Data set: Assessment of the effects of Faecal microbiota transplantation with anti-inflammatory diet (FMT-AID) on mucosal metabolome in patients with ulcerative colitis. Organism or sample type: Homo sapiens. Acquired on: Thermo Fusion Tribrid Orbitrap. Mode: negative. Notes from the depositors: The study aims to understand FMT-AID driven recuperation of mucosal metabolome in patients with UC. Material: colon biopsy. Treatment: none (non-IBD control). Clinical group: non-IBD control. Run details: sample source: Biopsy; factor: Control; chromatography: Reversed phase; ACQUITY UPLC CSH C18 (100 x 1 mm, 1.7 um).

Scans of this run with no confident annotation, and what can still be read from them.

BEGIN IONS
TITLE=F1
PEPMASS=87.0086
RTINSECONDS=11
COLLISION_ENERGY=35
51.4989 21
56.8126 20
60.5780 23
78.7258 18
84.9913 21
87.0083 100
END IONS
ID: Ion formula probably C3H3O3-. Possibly formed in the source.

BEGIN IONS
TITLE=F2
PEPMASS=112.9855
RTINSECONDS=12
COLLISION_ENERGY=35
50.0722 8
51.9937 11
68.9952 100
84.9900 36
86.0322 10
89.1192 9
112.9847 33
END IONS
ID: Precursor loses CO to 84.9900, CO2 to 68.9952. Likely Trifluoroacetic acid, O=C(O)C(F)(F)F (C2HF3O2, [M-H]-). Class: Carboxylic acids and derivatives. This scan alone may not settle the call.
Ranked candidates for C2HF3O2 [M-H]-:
Trifluoroacetic acid, O=C(O)C(F)(F)F 0.77
not listed 0.23

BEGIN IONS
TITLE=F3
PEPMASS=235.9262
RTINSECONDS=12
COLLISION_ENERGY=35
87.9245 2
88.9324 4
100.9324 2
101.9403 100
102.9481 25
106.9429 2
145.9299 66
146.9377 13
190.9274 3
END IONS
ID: Reads as inorganic or metal-containing ion.

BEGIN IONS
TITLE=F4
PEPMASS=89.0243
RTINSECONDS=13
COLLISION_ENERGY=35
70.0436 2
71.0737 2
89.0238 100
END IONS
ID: The ion is C3H5O3-. This scan alone may not settle the call.

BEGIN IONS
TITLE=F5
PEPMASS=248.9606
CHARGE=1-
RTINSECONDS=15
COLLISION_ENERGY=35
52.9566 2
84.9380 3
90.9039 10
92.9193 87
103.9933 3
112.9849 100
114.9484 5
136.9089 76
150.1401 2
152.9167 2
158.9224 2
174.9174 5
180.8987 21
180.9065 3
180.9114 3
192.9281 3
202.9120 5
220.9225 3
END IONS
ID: Reads as inorganic or metal-containing ion. This scan alone may not settle the call.

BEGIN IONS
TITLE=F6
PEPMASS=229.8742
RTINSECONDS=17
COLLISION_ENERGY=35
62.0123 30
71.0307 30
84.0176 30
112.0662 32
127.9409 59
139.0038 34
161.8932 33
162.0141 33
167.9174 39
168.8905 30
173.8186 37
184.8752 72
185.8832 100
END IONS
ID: Reads as inorganic or metal-containing ion. This scan alone may not settle the call.

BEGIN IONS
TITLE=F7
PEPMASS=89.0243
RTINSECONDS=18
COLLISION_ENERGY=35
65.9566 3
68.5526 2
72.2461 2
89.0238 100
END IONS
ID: Ion formula probably C3H5O3-. This scan alone may not settle the call.

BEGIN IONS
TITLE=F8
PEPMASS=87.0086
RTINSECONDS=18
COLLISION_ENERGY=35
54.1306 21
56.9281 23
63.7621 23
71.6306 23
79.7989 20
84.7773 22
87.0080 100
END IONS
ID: Ion formula probably C3H3O3-. Another ion of the same compound would help confirm this. Some main peaks are unassigned, so the spectrum may be mixed.
